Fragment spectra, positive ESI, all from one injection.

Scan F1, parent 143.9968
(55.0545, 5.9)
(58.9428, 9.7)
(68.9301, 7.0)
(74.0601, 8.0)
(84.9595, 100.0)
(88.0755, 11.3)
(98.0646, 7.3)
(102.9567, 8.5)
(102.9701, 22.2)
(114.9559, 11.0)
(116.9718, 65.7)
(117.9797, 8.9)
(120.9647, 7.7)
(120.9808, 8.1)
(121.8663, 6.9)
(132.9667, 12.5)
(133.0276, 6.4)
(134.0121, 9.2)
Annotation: Likely inorganic or metal-containing ion. RT 735 s.

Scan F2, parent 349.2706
(82.9448, 8.0)
(90.9765, 6.5)
(167.9559, 5.0)
(243.1177, 4.7)
(291.2288, 100.0) [C17H32NaO2+]
(349.2706, 63.2) [C20H38NaO3+ precursor]
Annotation: Ion formula probably C20H38NaO3+. RT 740 s.

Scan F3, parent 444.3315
(57.0701, 57.8) [C4H9+ (piece *C(C)(C)C)]
(75.9959, 4.6)
(80.9479, 4.7)
(89.0596, 100.0)
(93.0698, 5.4) [C7H9+]
(121.0647, 67.2) [C8H9O+]
(133.0858, 56.4)
(147.0802, 11.6) [C10H11O+]
(163.1118, 4.8) [C11H15O+]
(165.0909, 55.6) [C10H13O2+]
(177.1120, 5.6)
(179.8722, 5.4)
(209.1170, 20.7) [C12H17O3+]
(223.1616, 5.2)
(233.1891, 19.3) [C16H25O+ (piece *CCOc1ccc(C(C)(C)CC(C)(C)C)cc1)]
(277.2155, 23.5)
(315.1794, 18.6) [C16H27O6+ (piece *c1ccc(OCCOCCOCCOCCOCCO)cc1)]
(368.3510, 4.3)
Annotation: [M+NH4]+ of C24H42O6, probably CC(C)(C)CC(C)(C)c1ccc(OCCOCCOCCOCCOCCO)cc1. Class: Benzene and substituted derivatives. RT 735 s.
Candidates for C24H42O6 [M+NH4]+, with the chance of each: CC(C)(C)CC(C)(C)c1ccc(OCCOCCOCCOCCOCCO)cc1 (0.75); something else (0.25)

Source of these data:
Organism or sample type: Bacteroides thetaiotaomicron
Sample: method: positive mode, data-dependent MS2; genotype: wild type; strain: VPI-5482; treatment: alkyne palmitic acid
Study: Labeled B. thetaiotaomicron sphingolipids and host systems
MassIVE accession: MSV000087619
